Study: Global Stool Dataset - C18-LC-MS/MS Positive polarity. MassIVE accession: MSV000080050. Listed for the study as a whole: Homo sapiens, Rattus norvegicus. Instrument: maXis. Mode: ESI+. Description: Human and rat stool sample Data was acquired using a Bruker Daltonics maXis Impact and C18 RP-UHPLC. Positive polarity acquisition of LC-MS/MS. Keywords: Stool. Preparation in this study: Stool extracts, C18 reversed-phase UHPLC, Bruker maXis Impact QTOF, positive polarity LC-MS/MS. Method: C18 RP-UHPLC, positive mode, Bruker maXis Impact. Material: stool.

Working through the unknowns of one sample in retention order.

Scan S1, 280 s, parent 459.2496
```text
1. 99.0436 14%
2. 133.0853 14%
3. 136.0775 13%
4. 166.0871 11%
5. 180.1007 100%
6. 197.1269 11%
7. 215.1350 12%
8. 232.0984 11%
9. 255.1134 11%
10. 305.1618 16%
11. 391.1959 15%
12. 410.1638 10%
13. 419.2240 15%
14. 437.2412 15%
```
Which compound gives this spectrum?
No formula scored well. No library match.

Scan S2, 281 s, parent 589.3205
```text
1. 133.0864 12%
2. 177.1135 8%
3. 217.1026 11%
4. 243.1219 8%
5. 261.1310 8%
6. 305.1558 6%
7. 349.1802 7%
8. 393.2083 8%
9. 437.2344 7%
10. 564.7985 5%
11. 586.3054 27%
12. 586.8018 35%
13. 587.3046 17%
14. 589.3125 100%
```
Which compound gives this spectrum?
By mass alone: 133.0864 C6H13O3+. No formula scored well. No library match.

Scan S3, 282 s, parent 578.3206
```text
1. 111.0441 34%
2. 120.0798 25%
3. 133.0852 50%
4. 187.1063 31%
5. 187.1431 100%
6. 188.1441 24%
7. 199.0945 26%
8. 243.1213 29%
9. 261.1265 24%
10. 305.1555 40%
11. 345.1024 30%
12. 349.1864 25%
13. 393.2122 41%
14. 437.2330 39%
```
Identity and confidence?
By mass alone: 120.0798 C8H10N+, 111.0441 C6H7O2+. No formula scored well. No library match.

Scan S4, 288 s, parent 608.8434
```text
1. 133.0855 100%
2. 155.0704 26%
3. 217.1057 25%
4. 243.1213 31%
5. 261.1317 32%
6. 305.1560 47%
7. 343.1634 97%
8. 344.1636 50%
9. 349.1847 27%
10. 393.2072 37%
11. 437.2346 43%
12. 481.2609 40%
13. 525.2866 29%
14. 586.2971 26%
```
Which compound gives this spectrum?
By mass alone: 155.0704 C8H11O3+. No formula scored well. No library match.

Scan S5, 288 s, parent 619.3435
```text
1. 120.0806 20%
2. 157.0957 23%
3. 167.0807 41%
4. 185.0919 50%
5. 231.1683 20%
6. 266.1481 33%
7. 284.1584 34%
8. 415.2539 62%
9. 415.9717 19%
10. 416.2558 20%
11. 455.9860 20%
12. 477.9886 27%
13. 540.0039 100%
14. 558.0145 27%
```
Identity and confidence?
C30H47N6O8+; most likely C30H46N6O8 as [M+H]+. No structure assigned.

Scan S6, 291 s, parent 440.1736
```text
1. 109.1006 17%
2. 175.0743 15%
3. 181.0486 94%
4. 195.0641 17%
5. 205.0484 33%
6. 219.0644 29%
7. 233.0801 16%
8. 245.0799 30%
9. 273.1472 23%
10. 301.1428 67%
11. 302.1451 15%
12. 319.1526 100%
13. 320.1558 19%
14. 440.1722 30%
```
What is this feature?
Best ion formula, uncertain: C21H30NO7S+.

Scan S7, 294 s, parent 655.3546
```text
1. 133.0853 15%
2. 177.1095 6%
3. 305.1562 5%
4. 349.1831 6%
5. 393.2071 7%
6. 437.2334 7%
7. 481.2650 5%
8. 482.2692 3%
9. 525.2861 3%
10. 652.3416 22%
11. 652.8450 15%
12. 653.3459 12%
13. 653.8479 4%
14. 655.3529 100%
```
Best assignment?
No formula scored well. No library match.

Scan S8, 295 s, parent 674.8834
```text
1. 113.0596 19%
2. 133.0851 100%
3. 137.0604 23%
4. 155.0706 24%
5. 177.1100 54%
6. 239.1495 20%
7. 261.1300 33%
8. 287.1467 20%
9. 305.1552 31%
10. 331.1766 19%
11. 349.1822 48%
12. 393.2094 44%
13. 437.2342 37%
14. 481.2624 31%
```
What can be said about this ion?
By mass alone: 155.0706 C8H11O3+, 113.0596 C6H9O2+. No formula scored well. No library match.

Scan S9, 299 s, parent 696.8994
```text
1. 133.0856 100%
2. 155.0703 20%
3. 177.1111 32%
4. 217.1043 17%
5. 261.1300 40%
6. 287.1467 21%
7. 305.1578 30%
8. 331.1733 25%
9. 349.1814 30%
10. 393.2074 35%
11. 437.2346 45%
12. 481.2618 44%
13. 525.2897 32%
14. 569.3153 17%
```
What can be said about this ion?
By mass alone: 155.0703 C8H11O3+. No formula scored well. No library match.

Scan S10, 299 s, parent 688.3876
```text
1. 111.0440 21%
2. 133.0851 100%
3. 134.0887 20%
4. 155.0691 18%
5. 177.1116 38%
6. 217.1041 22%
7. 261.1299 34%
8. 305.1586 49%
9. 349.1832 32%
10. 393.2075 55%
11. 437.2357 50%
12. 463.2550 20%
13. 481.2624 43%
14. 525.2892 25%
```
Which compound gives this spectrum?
By mass alone: 111.0440 C6H7O2+. No formula scored well. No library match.

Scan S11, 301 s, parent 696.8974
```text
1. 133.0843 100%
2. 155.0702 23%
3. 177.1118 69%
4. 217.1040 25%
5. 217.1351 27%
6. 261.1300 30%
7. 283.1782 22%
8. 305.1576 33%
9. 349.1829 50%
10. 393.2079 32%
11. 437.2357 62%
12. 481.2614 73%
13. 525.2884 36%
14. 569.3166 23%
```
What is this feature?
By mass alone: 155.0702 C8H11O3+. No formula scored well. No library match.

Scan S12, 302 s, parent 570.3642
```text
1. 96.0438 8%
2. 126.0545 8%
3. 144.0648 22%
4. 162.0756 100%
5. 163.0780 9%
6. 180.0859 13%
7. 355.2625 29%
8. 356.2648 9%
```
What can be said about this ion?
By mass alone: 144.0648 C6H10NO3+. No formula scored well. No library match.

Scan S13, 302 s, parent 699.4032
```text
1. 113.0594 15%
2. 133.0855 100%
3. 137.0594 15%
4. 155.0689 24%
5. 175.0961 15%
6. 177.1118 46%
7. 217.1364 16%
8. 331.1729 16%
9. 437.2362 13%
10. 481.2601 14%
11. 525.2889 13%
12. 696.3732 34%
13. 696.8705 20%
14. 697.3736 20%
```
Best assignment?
No formula scored well. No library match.

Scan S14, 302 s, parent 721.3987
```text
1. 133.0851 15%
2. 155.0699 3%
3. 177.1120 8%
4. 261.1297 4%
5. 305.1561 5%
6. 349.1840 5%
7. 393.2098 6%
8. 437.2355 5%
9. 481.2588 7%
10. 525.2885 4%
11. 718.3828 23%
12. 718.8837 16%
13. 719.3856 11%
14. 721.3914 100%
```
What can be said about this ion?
Best ion formula, uncertain: C43H53N4O6+. This scan alone may not settle the call.

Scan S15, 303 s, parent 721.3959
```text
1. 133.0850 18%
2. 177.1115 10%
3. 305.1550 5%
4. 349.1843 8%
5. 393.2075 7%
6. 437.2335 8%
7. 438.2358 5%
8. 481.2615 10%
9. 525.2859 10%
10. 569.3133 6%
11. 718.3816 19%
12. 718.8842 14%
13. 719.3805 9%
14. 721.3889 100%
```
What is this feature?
Best ion formula, uncertain: C43H53N4O6+. This scan alone may not settle the call.

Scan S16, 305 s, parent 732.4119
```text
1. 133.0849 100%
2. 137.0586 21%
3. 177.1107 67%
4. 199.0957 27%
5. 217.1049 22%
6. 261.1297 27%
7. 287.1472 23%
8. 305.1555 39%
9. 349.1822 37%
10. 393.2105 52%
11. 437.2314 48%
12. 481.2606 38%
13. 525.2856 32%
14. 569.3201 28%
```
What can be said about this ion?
No formula scored well. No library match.

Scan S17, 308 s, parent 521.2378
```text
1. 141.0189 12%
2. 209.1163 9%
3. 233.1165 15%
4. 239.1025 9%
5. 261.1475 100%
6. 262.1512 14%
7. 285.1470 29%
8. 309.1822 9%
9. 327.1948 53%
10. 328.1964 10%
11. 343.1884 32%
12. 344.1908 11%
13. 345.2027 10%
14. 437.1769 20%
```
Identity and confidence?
Best ion formula, uncertain: C27H37O10+. This ion alone may not settle the call.

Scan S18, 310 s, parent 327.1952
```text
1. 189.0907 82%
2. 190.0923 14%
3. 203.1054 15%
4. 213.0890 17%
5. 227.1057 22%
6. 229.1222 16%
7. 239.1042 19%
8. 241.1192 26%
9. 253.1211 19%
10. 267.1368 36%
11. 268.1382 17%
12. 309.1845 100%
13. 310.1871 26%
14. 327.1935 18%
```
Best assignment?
Mass differences fit H2O to 309.1845. C21H27O3+; most likely C21H26O3 as [M+H]+. No structure assigned.

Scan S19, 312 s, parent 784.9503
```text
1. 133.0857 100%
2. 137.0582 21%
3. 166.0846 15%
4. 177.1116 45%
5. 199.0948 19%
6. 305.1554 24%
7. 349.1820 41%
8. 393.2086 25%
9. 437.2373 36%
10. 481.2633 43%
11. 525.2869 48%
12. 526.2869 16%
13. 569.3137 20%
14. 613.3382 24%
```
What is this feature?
By mass alone: 133.0857 C6H13O3+. No formula scored well. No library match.

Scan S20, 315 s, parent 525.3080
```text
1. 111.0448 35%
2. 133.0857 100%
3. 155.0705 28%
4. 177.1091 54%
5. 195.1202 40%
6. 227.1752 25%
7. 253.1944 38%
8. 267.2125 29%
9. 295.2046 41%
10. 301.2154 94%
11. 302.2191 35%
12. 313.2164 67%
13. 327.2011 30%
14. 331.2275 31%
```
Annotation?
By mass alone: 155.0705 C8H11O3+, 133.0857 C6H13O3+. No formula scored well. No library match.

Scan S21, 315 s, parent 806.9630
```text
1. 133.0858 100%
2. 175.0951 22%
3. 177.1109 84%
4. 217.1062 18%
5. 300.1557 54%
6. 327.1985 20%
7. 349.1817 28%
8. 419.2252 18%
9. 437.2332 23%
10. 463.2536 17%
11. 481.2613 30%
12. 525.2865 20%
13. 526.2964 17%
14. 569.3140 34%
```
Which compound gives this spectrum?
By mass alone: 133.0858 C6H13O3+. No formula scored well. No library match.

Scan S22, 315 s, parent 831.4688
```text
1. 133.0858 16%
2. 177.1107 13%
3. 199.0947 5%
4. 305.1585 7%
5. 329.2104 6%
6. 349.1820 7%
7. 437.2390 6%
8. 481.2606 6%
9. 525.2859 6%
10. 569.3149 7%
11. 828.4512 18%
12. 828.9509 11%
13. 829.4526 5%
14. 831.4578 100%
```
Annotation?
By mass alone: 133.0858 C6H13O3+. No formula scored well. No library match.

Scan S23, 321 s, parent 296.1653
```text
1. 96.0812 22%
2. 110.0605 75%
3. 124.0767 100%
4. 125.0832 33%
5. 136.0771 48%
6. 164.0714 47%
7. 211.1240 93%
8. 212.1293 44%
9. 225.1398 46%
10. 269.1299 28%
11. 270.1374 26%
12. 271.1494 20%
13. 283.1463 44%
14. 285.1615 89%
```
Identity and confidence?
By mass alone: 110.0605 C6H8NO+, 96.0812 C6H10N+. No formula scored well. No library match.

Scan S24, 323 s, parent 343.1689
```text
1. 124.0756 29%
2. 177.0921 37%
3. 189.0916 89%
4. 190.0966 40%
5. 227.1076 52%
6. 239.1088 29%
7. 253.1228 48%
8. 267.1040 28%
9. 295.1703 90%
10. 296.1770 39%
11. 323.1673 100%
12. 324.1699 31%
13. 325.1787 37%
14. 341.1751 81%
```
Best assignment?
By mass alone: 124.0756 C7H10NO+. No formula scored well. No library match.

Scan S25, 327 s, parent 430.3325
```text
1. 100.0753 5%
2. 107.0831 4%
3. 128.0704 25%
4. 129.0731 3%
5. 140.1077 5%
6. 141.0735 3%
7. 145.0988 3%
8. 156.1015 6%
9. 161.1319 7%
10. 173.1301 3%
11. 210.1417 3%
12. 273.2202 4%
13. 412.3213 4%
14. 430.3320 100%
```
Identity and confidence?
Mass differences fit H2O to 412.3213. Best ion formula, uncertain: C27H44NO3+.

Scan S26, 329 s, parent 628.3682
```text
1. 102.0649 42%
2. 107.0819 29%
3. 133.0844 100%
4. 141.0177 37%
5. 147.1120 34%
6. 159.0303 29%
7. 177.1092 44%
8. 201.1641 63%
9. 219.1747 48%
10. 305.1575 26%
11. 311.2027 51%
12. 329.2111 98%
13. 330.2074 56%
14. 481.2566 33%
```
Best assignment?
By mass alone: 147.1120 C6H15N2O2+, 102.0649 C3H8N3O+. No formula scored well. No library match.

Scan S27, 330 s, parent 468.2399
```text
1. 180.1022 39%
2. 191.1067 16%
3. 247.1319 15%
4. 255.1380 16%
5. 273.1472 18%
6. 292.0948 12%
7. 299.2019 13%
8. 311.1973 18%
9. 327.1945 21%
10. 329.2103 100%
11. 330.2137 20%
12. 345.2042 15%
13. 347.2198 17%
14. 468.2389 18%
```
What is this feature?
No formula scored well. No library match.

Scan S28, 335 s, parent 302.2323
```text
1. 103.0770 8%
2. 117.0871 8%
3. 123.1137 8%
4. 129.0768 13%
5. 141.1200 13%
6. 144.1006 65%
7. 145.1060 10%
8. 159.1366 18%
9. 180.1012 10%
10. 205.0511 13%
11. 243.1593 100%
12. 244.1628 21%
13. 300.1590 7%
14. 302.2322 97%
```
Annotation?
Mass differences fit C3H9N to 243.1593. A weak lead: CAR 9:0, C16H31NO4, [M+H]+. This scan alone may not settle the call.

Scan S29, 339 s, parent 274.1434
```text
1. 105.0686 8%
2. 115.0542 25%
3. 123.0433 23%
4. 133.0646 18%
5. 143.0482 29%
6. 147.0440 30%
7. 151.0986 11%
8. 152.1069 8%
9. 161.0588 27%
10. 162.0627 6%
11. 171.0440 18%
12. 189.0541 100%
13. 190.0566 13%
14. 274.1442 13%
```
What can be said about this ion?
Tentatively O=C(C=CC=Cc1ccc(O)c(O)c1)N1CCCCC1 (C16H19NO3, [M+H]+).
Structure candidates for C16H19NO3 [M+H]+, most likely first: O=C(C=CC=Cc1ccc(O)c(O)c1)N1CCCCC1, p=0.65 | O=C(C=CC=Cc1cccc(O)c1O)N1CCCCC1 (in silico), p=0.03 | something else, p=0.32
